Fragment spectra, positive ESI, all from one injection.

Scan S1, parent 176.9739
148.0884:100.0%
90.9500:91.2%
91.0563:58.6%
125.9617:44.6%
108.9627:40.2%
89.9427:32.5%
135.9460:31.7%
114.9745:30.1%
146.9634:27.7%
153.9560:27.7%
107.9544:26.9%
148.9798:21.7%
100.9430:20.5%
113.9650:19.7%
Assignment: Neutral losses: CO to 148.9798, CH2O to 146.9634. RT = 13.5 min

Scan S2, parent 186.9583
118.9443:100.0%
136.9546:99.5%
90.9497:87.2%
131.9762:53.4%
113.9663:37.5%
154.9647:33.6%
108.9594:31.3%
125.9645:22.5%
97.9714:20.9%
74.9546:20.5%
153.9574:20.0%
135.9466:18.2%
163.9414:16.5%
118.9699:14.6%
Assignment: Likely inorganic or metal-containing ion. Confidence 0.80. RT = 13.6 min

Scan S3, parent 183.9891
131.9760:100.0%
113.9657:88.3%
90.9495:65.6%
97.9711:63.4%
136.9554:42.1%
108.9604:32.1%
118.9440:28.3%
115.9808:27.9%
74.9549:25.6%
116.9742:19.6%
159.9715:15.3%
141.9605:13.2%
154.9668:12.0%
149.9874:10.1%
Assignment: Likely inorganic or metal-containing ion. Confidence 0.80. RT = 13.6 min

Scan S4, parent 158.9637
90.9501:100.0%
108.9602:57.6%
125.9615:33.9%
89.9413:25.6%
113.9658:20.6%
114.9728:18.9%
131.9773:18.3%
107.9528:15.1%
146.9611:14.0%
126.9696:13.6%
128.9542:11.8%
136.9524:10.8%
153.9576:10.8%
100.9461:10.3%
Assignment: Likely inorganic or metal-containing ion. Confidence 0.80. RT = 13.5 min

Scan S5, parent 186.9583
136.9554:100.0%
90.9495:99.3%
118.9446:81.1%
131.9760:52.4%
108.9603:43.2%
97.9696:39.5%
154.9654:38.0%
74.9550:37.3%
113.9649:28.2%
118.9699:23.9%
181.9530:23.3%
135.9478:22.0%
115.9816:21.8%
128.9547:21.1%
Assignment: Likely inorganic or metal-containing ion. Confidence 0.80. RT = 13.6 min

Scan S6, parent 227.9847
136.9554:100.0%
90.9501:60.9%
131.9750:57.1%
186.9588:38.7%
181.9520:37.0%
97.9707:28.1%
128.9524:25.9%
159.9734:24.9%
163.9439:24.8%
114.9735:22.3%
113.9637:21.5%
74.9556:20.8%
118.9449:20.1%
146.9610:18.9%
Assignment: Likely inorganic or metal-containing ion. Confidence 0.80. RT = 13.7 min

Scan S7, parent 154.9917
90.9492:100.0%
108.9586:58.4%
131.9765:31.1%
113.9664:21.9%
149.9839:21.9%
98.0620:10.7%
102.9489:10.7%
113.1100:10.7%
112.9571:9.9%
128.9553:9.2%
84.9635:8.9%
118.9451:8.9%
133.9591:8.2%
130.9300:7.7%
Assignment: Likely inorganic or metal-containing ion. A better scan would help confirm this. Confidence 0.78. RT = 13.5 min

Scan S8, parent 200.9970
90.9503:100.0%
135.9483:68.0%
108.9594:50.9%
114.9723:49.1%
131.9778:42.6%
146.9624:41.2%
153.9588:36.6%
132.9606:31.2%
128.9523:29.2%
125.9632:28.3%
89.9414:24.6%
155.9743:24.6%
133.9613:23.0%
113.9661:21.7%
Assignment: Likely inorganic or metal-containing ion. A better scan would help confirm this. Confidence 0.78. RT = 13.4 min

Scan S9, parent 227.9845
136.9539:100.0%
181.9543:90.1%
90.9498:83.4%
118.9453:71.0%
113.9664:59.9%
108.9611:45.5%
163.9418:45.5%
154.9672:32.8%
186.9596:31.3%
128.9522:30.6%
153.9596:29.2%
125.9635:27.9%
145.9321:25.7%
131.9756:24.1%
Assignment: Likely inorganic or metal-containing ion. Confidence 0.80. RT = 13.7 min

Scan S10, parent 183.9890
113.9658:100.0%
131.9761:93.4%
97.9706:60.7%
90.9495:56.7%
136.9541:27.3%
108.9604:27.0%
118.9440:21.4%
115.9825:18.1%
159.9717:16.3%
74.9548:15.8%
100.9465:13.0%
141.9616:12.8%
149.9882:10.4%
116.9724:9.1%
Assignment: Likely inorganic or metal-containing ion. Confidence 0.80. RT = 13.7 min

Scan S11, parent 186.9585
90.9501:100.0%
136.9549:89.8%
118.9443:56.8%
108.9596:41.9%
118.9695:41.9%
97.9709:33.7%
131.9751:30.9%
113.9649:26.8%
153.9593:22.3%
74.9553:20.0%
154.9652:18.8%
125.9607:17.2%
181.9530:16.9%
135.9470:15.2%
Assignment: Likely inorganic or metal-containing ion. Confidence 0.80. RT = 13.5 min

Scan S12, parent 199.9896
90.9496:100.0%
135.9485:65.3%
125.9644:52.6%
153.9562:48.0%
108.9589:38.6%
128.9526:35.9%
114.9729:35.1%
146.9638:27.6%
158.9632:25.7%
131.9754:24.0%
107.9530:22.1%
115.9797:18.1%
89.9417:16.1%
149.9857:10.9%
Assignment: Likely inorganic or metal-containing ion. Confidence 0.80. RT = 13.5 min

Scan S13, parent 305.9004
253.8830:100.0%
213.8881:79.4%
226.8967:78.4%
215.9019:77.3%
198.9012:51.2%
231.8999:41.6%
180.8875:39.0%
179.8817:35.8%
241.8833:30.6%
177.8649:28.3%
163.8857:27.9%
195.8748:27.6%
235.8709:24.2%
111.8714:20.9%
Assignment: Likely inorganic or metal-containing ion. Confidence 0.80. RT = 13.6 min

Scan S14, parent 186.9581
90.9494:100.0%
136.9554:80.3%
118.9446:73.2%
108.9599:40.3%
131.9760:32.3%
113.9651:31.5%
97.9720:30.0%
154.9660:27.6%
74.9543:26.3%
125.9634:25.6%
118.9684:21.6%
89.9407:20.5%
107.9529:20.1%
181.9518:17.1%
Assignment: Likely inorganic or metal-containing ion. Confidence 0.80. RT = 13.6 min

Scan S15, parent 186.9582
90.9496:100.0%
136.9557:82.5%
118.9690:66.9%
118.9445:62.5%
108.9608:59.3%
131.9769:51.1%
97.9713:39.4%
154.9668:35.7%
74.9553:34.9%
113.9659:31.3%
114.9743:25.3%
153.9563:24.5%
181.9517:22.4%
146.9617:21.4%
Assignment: Likely inorganic or metal-containing ion. Confidence 0.80. RT = 13.5 min

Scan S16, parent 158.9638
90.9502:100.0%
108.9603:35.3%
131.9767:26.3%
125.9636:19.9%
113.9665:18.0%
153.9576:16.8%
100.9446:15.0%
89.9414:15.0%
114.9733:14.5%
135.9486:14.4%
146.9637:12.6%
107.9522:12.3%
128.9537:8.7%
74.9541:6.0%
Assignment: Likely inorganic or metal-containing ion. Confidence 0.80. RT = 13.5 min

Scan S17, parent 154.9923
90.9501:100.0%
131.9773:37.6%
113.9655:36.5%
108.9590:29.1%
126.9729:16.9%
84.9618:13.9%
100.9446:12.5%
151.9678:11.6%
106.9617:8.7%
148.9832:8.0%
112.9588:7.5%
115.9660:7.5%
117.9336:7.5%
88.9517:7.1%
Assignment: Likely inorganic or metal-containing ion. A better scan would help confirm this. Confidence 0.78. RT = 13.4 min

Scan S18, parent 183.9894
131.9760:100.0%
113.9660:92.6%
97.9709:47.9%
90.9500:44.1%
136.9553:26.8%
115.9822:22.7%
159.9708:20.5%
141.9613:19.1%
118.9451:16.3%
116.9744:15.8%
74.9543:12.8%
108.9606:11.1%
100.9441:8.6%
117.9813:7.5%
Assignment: Likely inorganic or metal-containing ion. Confidence 0.80. RT = 13.6 min

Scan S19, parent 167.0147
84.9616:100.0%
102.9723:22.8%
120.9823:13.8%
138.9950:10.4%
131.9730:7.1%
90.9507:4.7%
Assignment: Likely inorganic or metal-containing ion. Confidence 0.80. RT = 13.6 min

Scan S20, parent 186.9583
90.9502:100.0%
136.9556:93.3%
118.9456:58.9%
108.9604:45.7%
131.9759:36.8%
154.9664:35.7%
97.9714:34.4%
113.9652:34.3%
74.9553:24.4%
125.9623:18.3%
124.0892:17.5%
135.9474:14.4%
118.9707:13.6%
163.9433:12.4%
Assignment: Likely inorganic or metal-containing ion. Confidence 0.80. RT = 13.6 min

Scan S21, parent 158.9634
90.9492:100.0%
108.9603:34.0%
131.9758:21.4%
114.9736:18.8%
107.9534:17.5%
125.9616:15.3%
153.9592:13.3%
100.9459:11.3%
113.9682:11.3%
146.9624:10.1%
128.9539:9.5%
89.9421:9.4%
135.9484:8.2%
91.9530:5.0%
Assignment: Likely inorganic or metal-containing ion. Confidence 0.80. RT = 13.6 min

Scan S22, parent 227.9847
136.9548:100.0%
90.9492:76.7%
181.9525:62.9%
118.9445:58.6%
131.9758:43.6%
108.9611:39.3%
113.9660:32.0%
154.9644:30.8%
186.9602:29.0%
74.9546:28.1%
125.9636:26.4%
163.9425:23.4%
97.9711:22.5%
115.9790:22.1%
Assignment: Likely inorganic or metal-containing ion. Confidence 0.80. RT = 13.7 min

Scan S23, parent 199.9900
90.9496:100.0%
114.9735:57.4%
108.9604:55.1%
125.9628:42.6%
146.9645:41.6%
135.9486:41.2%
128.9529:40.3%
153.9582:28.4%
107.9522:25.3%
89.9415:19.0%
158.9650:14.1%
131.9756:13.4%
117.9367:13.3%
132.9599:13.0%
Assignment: Likely inorganic or metal-containing ion. Confidence 0.80. RT = 13.5 min

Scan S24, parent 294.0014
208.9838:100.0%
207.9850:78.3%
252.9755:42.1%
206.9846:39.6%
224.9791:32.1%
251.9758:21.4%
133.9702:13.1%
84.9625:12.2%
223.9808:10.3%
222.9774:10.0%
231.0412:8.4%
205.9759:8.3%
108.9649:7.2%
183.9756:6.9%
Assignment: Tentative formulas, best first: C11H8N3O3S2+ 0.17. RT = 13.7 min

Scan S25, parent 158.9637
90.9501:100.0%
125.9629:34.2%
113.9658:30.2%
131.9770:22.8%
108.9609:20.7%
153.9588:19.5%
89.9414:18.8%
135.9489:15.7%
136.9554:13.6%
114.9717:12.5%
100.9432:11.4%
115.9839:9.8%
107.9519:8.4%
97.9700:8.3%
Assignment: Likely inorganic or metal-containing ion. Confidence 0.80. RT = 13.5 min

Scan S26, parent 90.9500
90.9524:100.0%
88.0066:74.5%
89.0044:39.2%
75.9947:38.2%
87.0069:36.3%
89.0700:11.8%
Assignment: Not annotated. RT = 13.5 min

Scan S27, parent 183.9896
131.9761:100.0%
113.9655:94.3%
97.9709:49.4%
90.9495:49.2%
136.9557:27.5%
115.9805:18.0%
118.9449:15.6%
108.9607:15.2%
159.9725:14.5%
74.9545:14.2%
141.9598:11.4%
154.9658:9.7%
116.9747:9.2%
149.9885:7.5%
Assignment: Likely inorganic or metal-containing ion. Confidence 0.80. RT = 13.7 min

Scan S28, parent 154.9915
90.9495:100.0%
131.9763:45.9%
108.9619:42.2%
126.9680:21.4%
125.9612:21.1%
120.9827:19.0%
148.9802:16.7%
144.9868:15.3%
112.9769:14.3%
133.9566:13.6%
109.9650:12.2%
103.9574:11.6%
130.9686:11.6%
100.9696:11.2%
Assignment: Likely inorganic or metal-containing ion. A better scan would help confirm this. Confidence 0.78. RT = 13.7 min

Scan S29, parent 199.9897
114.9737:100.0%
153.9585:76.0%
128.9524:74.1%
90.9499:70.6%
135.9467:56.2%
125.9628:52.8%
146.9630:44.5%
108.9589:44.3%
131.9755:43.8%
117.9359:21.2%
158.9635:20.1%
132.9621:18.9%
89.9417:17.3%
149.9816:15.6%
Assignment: Likely inorganic or metal-containing ion. Confidence 0.80. RT = 13.5 min

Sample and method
Organisms in the study include: Mus musculus, Trypanosoma cruzi
Mass spectrometer: maXis
Preparation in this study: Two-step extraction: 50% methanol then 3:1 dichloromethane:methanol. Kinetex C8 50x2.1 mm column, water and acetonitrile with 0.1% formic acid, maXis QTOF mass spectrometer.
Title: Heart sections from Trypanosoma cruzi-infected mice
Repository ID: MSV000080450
